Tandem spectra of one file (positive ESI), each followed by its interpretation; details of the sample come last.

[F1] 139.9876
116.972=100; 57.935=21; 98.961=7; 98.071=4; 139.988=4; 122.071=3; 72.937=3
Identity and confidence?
Reads as nickel adduct ion (NiC4H6N2+). Estimated probability 0.60. RT = 712 s

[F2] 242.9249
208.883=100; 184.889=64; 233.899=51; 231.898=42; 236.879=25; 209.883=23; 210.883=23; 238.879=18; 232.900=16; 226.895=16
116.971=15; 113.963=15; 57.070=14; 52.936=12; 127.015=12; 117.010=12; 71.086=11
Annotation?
Likely inorganic or metal-containing ion. Estimated probability 0.80. RT = 711 s

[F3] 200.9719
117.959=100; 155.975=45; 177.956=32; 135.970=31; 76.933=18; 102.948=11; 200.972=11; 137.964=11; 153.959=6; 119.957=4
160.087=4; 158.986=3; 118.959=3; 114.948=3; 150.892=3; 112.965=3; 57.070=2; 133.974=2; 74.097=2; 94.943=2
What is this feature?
Likely inorganic or metal-containing ion. Estimated probability 0.80. RT = 712 s

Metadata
Species: Mus musculus
Mass spectrometer: Q Exactive
Study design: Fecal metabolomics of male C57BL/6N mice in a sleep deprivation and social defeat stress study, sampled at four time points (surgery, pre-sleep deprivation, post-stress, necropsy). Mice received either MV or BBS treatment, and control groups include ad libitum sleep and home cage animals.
Run details: treatment: BBS (control); material: stool; method: C18 reverse phase, positive mode, Q Exactive; latitude and longitude as deposited: 42.06 N, 87.67 W; extract: methanol-water (1:1); strain: C57BL/6N; sleep: sleep deprivation; time: pre sleep deprivation
Study: ONR Primary - Stool
Tags: sleep, GNPS, ONR, Stool, Metabolomics
